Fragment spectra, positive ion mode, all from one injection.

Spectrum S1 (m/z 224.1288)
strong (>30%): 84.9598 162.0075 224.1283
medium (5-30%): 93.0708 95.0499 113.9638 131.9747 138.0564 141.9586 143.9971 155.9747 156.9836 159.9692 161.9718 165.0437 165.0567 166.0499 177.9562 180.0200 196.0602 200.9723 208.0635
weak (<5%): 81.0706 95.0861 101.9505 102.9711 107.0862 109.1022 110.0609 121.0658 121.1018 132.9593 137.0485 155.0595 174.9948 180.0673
Ion formula probably C12H18NO3+. This spectrum alone may not be enough to confirm it. Much of the strong signal is not assigned to this ion. RT = 3.0 min

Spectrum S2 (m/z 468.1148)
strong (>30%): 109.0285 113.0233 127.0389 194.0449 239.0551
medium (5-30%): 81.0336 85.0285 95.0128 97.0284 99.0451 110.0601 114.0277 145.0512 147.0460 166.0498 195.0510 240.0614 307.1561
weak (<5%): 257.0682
Ion formula probably C20H22NO12+. RT = 3.0 min.
Fragment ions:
  m/z 81.0336 C5H5O+
  m/z 85.0285 C4H5O2+
  m/z 95.0128 C5H3O2+
  m/z 97.0284 C5H5O2+
  m/z 109.0285 C6H5O2+
  m/z 110.0601 C6H8NO+
  m/z 113.0233 C5H5O3+
  m/z 127.0389 C6H7O3+
  m/z 166.0498 C8H8NO3+
  m/z 194.0449 C9H8NO4+
  m/z 239.0551 C11H11O6+
Structure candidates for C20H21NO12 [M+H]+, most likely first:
  0.14 COc1ccc2c(c1)OC(OC1OC(COC(=O)c3ccco3)C(O)C(O)C1O)C(=O)N2O (in silico)
  0.86 something else

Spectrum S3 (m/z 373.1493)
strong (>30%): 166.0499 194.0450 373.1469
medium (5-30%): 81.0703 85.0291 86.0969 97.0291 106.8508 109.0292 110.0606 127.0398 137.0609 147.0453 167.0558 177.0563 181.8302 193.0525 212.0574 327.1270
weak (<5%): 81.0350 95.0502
Small ions: 127.0398 C6H7O3+, 110.0606 C6H8NO+, 109.0292 C6H5O2+, 97.0291 C5H5O2+, 86.0969 C5H12N+, 85.0291 C4H5O2+, 81.0703 C6H9+. Formula: undetermined. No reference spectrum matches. RT = 3.0 min

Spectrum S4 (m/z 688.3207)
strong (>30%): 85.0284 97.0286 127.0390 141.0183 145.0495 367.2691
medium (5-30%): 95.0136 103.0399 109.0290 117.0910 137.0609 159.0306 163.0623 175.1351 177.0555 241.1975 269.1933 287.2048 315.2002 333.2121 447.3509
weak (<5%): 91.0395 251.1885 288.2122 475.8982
Ion formula probably C32H50NO15+. RT = 3.1 min.
Fragment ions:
  m/z 85.0284 C4H5O2+
  m/z 91.0395 C3H7O3+
  m/z 95.0136 C5H3O2+
  m/z 97.0286 C5H5O2+
  m/z 103.0399 C4H7O3+
  m/z 109.0290 C6H5O2+
  m/z 117.0910 C6H13O2+
  m/z 127.0390 C6H7O3+
  m/z 141.0183 C6H5O4+
  m/z 145.0495 C6H9O4+
  m/z 159.0306 C9H5NO2+•
  m/z 163.0623 C9H9NO2+•
  m/z 177.0555 C10H9O3+
  m/z 367.2691 C18H39O7+

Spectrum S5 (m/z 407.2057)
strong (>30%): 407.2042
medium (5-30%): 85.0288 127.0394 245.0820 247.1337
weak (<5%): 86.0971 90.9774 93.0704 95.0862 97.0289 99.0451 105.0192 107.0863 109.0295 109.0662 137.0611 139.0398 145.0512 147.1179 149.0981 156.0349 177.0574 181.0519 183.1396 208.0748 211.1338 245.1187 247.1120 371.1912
Small ions: 139.0398 C7H7O3+, 127.0394 C6H7O3+, 107.0863 C8H11+, 97.0289 C5H5O2+, 95.0862 C7H11+, 93.0704 C7H9+, 86.0971 C5H12N+, 85.0288 C4H5O2+. Often a marker: 86.0971 (leucine or isoleucine immonium); isomers are possible. Formula: undetermined. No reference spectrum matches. RT = 3.1 min

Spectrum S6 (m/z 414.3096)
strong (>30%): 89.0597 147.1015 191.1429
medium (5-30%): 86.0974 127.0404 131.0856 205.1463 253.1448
Small ions: 131.0856 C10H11+, 89.0597 C4H9O2+, 86.0974 C5H12N+. Often a marker: 89.0597 (polyethylene glycol unit); isomers are possible. Formula: undetermined. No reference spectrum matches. RT = 3.0 min

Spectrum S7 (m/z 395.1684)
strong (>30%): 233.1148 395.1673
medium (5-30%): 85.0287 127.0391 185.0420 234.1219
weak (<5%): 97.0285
Ion formula probably C18H28NaO8+. RT = 3.0 min.
Fragment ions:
  m/z 85.0287 C4H5O2+
  m/z 97.0285 C5H5O2+
  m/z 127.0391 C6H7O3+
  m/z 185.0420 C6H10NaO5+
  m/z 233.1148 C12H18NaO3+ (C6H10O5 lost)
  m/z 395.1673 precursor

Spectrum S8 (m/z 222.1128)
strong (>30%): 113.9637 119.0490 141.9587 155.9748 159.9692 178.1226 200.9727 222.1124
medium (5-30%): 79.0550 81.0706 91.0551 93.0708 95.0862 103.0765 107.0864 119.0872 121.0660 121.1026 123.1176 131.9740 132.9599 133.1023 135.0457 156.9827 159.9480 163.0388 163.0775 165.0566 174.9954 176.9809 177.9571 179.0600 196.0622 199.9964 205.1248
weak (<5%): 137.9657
Ion formula C12H16NO3+; adduct and structure open. This scan alone may not settle the call. Much of the strong signal is not assigned to this ion. RT = 3.1 min

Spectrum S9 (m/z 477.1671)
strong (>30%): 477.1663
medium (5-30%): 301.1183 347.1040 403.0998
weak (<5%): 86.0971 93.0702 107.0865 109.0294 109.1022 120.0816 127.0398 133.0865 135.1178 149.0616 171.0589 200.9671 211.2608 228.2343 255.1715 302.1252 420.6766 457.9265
Small ions: 133.0865 C6H13O3+, 127.0398 C6H7O3+, 120.0816 C8H10N+, 93.0702 C7H9+, 86.0971 C5H12N+. Often a marker: 133.0865 (polyethylene glycol unit); isomers are possible. Formula: undetermined. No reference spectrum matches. RT = 3.1 min

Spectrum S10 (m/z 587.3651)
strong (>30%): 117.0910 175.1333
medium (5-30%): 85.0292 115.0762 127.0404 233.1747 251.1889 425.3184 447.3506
Ion formula probably C27H55O13+. Another ion of the same compound would help confirm this. RT = 3.1 min.
Fragment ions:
  m/z 85.0292 C4H5O2+
  m/z 115.0762 C6H11O2+
  m/z 117.0910 C6H13O2+
  m/z 175.1333 C9H19O3+
  m/z 233.1747 C12H25O4+

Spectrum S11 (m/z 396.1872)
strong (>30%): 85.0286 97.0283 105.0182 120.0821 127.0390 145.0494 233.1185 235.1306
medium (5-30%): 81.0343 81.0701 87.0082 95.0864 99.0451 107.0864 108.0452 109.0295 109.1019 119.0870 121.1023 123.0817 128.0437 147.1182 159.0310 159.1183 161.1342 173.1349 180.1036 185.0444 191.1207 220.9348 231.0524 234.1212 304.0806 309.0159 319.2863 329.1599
Ion formula probably C16H30NO10+. RT = 3.1 min.
Fragment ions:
  m/z 81.0343 C5H5O+
  m/z 81.0701 C6H9+
  m/z 85.0286 C4H5O2+
  m/z 87.0082 C3H3O3+
  m/z 95.0864 C7H11+
  m/z 97.0283 C5H5O2+
  m/z 105.0182 C3H5O4+
  m/z 107.0864 C8H11+
  m/z 109.1019 C8H13+
  m/z 127.0390 C6H7O3+
  m/z 145.0494 C6H9O4+
  m/z 159.0310 C9H5NO2+•
  m/z 185.0444 C8H9O5+
  m/z 233.1185 C14H17O3+ (C2H13NO7 lost)

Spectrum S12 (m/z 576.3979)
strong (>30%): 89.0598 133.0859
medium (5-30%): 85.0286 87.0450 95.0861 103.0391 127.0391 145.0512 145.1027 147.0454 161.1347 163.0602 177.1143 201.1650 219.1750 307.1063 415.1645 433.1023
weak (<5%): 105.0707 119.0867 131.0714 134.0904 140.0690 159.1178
Ion formula C26H58NO12+; adduct and structure open. Class: Organooxygen compounds. This scan alone may not settle the call. RT = 3.1 min.
Fragment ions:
  m/z 85.0286 C4H5O2+
  m/z 87.0450 C4H7O2+
  m/z 89.0598 C4H9O2+
  m/z 95.0861 C7H11+
  m/z 103.0391 C4H7O3+
  m/z 105.0707 C8H9+
  m/z 127.0391 C6H7O3+
  m/z 133.0859 C6H13O3+
  m/z 159.1178 C12H15+
  m/z 163.0602 C6H11O5+
  m/z 177.1143 C11H15NO+•
  m/z 219.1750 C15H23O+

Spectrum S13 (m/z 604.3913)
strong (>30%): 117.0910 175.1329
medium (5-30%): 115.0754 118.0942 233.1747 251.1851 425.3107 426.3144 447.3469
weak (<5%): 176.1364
Likely formula C27H54O13 ([M+NH4]+, ion C27H58NO13+). RT = 3.1 min.
Fragment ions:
  m/z 115.0754 C6H11O2+
  m/z 117.0910 C6H13O2+
  m/z 175.1329 C9H19O3+
  m/z 233.1747 C12H25O4+
  m/z 251.1851 C12H27O5+
  m/z 425.3107 C21H45O8+ (C6H13NO5 lost)
Structure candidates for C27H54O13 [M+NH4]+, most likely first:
  0.14 CC(O)COC(C)COC(C)COC(C)COC(C)COC(C)COC(C)COC1OC(CO)C(O)C(O)C1O (in silico)
  0.04 CC(CO)OCC(C)OCC(C)OCC(C)OCC(C)OCC(C)OCC(C)OC1OC(CO)C(O)C(O)C1O (in silico)
  0.82 something else

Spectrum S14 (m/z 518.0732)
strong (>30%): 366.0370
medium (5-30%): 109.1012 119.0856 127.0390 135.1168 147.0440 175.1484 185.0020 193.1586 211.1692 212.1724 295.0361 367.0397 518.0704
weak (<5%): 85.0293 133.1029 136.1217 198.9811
Small ions: 135.1168 C10H15+, 119.0856 C9H11+, 109.1012 C8H13+. Formula: undetermined. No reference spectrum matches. RT = 3.0 min

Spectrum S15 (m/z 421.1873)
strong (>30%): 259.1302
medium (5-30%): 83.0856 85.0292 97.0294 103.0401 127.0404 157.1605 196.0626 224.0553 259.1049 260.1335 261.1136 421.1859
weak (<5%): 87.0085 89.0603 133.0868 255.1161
Small ions: 85.0292 C4H5O2+, 83.0856 C6H11+. Formula: undetermined. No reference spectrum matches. RT = 3.0 min

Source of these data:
Organism or sample type: Zea mays with Bacillus subtilis
Mass spectrometer: Q-Exactive
Study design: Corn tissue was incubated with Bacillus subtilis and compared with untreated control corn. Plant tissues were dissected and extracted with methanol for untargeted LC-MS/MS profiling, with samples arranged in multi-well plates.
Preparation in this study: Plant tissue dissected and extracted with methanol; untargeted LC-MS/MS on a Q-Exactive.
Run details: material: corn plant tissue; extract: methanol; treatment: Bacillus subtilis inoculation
Project: Corn-Bacillus Interaction V
MassIVE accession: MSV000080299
